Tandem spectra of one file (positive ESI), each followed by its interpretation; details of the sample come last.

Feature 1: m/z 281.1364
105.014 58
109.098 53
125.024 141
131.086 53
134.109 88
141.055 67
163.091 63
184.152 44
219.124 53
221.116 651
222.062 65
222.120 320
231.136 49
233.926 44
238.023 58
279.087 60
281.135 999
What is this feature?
Best ion formula, uncertain: C13H22NaO5+. This ion alone may not settle the call. RT 4.5 min.

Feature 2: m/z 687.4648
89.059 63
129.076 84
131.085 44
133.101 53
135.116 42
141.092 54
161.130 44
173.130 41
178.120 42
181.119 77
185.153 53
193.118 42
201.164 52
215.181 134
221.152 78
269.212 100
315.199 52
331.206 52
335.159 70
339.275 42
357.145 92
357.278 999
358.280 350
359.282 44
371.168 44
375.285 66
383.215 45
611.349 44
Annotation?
Low-mass fragments fit 141.092 C8H13O2+. No formula scored well. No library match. RT 5.3 min.

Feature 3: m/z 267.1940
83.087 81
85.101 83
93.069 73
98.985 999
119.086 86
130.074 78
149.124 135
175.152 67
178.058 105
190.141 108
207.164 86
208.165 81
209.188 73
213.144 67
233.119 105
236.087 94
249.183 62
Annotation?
Low-mass fragments fit 119.086 C9H11+, 85.101 C6H13+. No formula scored well. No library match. RT 5.2 min.

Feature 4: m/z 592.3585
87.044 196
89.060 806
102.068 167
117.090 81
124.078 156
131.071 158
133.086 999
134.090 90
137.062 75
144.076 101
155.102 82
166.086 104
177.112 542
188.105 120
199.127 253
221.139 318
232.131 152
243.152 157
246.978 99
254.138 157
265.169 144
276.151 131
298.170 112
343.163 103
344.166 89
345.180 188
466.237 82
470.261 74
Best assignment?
Low-mass fragments fit 131.071 C6H11O3+, 89.060 C4H9O2+, 87.044 C4H7O2+. No formula scored well. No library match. RT 3.9 min.

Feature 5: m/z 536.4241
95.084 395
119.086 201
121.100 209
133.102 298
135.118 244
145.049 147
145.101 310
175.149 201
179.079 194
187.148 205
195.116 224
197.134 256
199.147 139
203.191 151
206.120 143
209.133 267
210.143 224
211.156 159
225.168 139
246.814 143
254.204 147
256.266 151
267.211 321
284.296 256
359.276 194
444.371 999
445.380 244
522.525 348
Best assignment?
Low-mass fragments fit 145.101 C11H13+, 119.086 C9H11+. No formula scored well. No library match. RT 10.2 min.

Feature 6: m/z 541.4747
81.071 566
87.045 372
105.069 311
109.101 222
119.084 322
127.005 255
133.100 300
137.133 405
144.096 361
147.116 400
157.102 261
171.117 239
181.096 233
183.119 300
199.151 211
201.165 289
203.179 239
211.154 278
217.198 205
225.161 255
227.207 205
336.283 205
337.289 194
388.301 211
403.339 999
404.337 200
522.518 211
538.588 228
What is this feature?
Low-mass fragments fit 171.117 C13H15+, 157.102 C12H13+, 109.101 C8H13+. No formula scored well. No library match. RT 9.8 min.

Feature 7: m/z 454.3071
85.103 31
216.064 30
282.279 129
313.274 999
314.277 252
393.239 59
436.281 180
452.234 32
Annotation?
Ranked ion formulas (unconfirmed): C27H40N3O3+ 0.11. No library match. RT 5.8 min.

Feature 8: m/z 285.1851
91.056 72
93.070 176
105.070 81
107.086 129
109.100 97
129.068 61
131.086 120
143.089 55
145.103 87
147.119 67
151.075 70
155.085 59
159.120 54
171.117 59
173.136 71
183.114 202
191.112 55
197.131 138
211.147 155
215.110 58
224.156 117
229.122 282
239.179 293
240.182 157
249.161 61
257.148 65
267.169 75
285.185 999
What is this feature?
Composition C19H25O2+; not identified further. A better scan would help confirm this. RT 3.3 min.

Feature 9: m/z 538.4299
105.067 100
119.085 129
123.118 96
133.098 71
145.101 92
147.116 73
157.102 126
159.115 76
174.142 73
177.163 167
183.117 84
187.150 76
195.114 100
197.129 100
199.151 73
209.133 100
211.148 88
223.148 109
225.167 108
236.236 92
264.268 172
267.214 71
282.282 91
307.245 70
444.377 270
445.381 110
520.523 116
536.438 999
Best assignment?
Low-mass fragments fit 145.101 C11H13+, 119.085 C9H11+. No formula scored well. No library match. RT 9.9 min.

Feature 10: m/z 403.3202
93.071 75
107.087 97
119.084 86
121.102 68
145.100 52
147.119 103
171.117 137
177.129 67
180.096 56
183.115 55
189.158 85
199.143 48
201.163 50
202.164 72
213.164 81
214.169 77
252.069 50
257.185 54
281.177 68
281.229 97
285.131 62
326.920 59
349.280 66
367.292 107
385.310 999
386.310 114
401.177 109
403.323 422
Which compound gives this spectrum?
Best ion formula, uncertain: C26H43O3+. (p = 0.85). RT 4.6 min.
Annotated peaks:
  93.071 = C7H9+
  121.102 = C9H13+
  171.117 = C13H15+
  201.163 = C15H21+
  213.164 = C16H21+
  385.310 = C26H41O2+ (loss of H2O)
  403.323 = C26H43O3+ precursor

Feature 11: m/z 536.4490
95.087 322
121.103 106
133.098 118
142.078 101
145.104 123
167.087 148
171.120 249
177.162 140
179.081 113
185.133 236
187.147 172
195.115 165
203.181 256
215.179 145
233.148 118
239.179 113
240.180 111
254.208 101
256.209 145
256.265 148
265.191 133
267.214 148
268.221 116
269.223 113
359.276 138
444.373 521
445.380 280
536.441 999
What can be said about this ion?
No formula scored well. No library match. RT 10.1 min.

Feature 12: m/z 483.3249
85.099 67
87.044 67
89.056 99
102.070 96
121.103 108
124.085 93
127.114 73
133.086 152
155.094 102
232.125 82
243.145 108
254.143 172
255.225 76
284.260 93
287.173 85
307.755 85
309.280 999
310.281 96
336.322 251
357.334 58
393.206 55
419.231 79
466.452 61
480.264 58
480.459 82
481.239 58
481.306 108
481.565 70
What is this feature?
Low-mass fragments fit 87.044 C4H7O2+. No formula scored well. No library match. RT 7.5 min.

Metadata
Source: Homo sapiens
Mass spectrometer: maXis impact HD
This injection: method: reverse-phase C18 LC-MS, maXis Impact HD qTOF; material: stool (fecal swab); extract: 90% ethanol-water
Data set: American Gut Phase 1 - Metabolomics
